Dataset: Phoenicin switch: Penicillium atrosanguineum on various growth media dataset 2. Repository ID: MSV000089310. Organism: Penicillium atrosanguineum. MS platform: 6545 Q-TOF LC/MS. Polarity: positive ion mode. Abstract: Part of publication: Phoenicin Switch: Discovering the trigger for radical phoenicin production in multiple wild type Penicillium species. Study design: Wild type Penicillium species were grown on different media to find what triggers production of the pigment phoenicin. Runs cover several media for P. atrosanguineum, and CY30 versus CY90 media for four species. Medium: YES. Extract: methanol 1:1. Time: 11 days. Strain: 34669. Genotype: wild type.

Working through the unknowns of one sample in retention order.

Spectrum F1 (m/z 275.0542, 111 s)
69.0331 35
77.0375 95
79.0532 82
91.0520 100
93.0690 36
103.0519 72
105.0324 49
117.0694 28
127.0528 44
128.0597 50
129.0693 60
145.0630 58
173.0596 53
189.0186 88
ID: Best ion formula, uncertain: C14H11O6+.
Fragment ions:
69.0331 C4H5O+
77.0375 C6H5+
79.0532 C6H7+
105.0324 C7H5O+
127.0528 C10H7+
129.0693 C10H9+
145.0630 C10H9O+
173.0596 C11H9O2+
Ranked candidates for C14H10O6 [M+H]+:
14% 5,8-diformyloxy-4-methylnaphthalene-1-carboxylic acid, Cc1ccc(C(=O)O)c2c(OC=O)ccc(OC=O)c12
86% none of these

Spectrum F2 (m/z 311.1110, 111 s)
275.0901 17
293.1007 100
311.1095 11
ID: Ion C15H19O7+, likely [M+H]+ of C15H18O7; structure open.
Fragment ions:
275.0901 C15H15O5+ (2 H2O lost)
293.1007 C15H17O6+ (H2O lost)
311.1095 precursor

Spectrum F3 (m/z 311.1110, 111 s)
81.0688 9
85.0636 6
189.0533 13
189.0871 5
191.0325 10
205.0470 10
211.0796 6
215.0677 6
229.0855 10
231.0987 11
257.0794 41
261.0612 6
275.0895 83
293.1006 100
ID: Best ion formula, uncertain: C15H19O7+.
Fragment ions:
81.0688 C6H9+
85.0636 C5H9O+
189.0533 C11H9O3+
191.0325 C10H7O4+
205.0470 C11H9O4+
211.0796 C7H15O7+
215.0677 C13H11O3+ (C2H8O4 lost)
229.0855 C14H13O3+ (CH6O4 lost)
231.0987 C14H15O3+ (CH4O4 lost)
257.0794 C15H13O4+ (3 H2O lost)
275.0895 C15H15O5+ (2 H2O lost)
293.1006 C15H17O6+ (H2O lost)

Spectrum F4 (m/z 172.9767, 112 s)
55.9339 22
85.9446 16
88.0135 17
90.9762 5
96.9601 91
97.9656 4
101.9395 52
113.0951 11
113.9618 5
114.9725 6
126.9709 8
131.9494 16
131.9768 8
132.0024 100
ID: Reads as inorganic or metal-containing ion.

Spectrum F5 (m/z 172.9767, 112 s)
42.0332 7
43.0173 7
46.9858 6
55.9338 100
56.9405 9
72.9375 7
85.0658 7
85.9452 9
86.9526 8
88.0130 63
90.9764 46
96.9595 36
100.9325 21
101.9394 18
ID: Reads as inorganic or metal-containing ion.

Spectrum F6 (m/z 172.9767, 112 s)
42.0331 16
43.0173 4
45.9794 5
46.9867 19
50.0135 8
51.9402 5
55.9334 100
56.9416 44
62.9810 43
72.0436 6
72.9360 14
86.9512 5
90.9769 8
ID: Reads as inorganic or metal-containing ion.

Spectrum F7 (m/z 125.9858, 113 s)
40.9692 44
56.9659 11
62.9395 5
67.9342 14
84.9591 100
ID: Reads as inorganic or metal-containing ion.

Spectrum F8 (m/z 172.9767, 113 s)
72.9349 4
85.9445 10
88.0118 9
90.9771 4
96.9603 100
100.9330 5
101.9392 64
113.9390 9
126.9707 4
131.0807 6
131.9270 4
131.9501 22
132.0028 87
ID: Reads as inorganic or metal-containing ion.

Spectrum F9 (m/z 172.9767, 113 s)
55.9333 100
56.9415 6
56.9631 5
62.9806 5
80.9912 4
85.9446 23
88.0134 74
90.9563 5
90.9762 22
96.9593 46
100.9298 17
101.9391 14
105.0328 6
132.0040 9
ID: Reads as inorganic or metal-containing ion.

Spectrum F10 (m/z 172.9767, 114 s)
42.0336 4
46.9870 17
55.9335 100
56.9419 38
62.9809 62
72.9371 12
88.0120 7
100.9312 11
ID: Reads as inorganic or metal-containing ion.

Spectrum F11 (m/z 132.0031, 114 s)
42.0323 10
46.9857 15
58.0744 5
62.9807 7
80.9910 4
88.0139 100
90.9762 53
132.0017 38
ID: Reads as inorganic or metal-containing ion. This scan alone may not settle the call.

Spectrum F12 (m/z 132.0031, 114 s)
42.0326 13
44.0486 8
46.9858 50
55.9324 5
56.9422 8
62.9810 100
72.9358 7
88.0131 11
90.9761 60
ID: Reads as inorganic or metal-containing ion.

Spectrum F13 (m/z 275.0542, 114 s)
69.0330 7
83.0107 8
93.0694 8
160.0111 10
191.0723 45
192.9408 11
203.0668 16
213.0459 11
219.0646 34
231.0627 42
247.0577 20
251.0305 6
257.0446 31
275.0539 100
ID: Best ion formula, uncertain: C14H11O6+.
Fragment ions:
69.0330 C4H5O+
83.0107 C4H3O2+
219.0646 C12H11O4+ (C2O2 lost)
231.0627 C13H11O4+ (CO2 lost)
247.0577 C13H11O5+ (CO lost)
257.0446 C14H9O5+ (H2O lost)
275.0539 precursor
Ranked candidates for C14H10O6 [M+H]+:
6% 3,4,8,9-tetrahydroxy-1-methylbenzo[c]chromen-6-one, Cc1cc(O)c(O)c2oc(=O)c3cc(O)c(O)cc3c12
4% 3,4,9,10-tetrahydroxy-8-methylbenzo[c]chromen-6-one, Cc1cc2c(=O)oc3c(O)c(O)ccc3c2c(O)c1O
4% 1,2,3-trihydroxy-6-methoxyxanthen-9-one, COc1ccc2c(=O)c3c(O)c(O)c(O)cc3oc2c1
86% none of these

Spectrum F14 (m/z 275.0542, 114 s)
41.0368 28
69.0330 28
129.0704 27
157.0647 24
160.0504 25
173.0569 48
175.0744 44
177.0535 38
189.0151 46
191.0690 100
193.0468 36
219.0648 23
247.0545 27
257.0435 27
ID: Reads as metal adduct ion.

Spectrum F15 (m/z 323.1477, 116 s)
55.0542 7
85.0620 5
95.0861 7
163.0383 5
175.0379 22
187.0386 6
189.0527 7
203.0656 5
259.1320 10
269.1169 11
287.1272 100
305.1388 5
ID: Ion C17H23O6+, likely [M+H]+ of C17H22O6; structure open.
Fragment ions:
55.0542 C4H7+
95.0861 C7H11+
163.0383 C9H7O3+
175.0379 C10H7O3+
189.0527 C11H9O3+
259.1320 C16H19O3+ (CH2O2 + H2O lost)
269.1169 C17H17O3+ (3 H2O lost)
287.1272 C17H19O4+ (2 H2O lost)
305.1388 C17H21O5+ (H2O lost)

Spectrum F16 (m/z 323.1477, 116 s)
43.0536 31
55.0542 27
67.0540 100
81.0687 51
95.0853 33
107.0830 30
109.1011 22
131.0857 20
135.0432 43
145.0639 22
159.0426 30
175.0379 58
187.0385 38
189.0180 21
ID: Best ion formula, uncertain: C17H23O6+.
Fragment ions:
43.0536 C3H7+
55.0542 C4H7+
67.0540 C5H7+
81.0687 C6H9+
95.0853 C7H11+
109.1011 C8H13+
131.0857 C10H11+
135.0432 C8H7O2+
145.0639 C10H9O+
159.0426 C10H7O2+
175.0379 C10H7O3+

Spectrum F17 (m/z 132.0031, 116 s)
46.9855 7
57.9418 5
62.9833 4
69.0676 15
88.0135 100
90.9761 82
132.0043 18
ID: Reads as inorganic or metal-containing ion. This scan alone may not settle the call.

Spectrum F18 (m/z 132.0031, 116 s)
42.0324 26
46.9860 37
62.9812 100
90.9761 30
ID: Reads as inorganic or metal-containing ion.

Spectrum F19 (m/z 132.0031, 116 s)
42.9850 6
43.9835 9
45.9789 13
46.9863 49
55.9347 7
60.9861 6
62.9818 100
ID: Reads as inorganic or metal-containing ion.

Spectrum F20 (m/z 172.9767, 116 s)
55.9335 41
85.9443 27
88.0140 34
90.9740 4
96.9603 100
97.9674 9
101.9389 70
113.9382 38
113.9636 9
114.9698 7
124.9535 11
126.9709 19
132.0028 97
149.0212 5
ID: Reads as inorganic or metal-containing ion.

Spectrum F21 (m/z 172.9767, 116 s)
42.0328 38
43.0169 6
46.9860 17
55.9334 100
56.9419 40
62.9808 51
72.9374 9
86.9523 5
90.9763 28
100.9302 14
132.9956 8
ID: Reads as inorganic or metal-containing ion.

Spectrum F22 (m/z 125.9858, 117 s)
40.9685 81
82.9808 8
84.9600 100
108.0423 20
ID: Reads as inorganic or metal-containing ion. This scan alone may not settle the call.

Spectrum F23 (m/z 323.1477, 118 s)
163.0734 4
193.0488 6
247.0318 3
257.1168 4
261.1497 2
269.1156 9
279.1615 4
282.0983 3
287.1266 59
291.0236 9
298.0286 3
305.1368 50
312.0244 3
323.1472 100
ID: Ion C17H23O6+, likely [M+H]+ of C17H22O6; structure open.
Fragment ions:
163.0734 C10H11O2+
193.0488 C10H9O4+
257.1168 C16H17O3+ (CH6O3 lost)
261.1497 C16H21O3+ (CH2O3 lost)
269.1156 C17H17O3+ (3 H2O lost)
279.1615 C16H23O4+ (CO2 lost)
287.1266 C17H19O4+ (2 H2O lost)
305.1368 C17H21O5+ (H2O lost)
323.1472 precursor

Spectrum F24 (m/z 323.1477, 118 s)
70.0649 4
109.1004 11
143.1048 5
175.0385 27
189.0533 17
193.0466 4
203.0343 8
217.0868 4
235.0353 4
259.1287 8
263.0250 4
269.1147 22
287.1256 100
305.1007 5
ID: Ion C17H23O6+, likely [M+H]+ of C17H22O6; structure open.
Fragment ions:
109.1004 C8H13+
143.1048 C8H15O2+
175.0385 C10H7O3+
189.0533 C11H9O3+
217.0868 C13H13O3+
269.1147 C17H17O3+ (3 H2O lost)
287.1256 C17H19O4+ (2 H2O lost)

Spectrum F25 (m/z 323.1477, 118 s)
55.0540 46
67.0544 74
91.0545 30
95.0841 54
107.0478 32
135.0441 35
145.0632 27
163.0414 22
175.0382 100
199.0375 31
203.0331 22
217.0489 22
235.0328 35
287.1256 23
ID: Best ion formula, uncertain: C17H23O6+.
Fragment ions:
55.0540 C4H7+
67.0544 C5H7+
91.0545 C7H7+
95.0841 C7H11+
107.0478 C7H7O+
135.0441 C8H7O2+
145.0632 C10H9O+
175.0382 C10H7O3+
287.1256 C17H19O4+ (2 H2O lost)

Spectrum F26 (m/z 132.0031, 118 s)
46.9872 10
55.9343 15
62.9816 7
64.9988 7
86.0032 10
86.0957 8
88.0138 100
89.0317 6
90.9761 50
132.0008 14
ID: Reads as inorganic or metal-containing ion. This scan alone may not settle the call.

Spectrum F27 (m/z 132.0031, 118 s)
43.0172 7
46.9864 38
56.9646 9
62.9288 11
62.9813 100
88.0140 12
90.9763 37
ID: Reads as inorganic or metal-containing ion.

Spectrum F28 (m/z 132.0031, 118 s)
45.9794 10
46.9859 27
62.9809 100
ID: Reads as inorganic or metal-containing ion.

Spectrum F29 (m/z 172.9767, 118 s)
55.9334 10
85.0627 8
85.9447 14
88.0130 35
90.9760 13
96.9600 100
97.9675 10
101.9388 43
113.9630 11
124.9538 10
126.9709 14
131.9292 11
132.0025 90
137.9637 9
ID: Reads as inorganic or metal-containing ion.
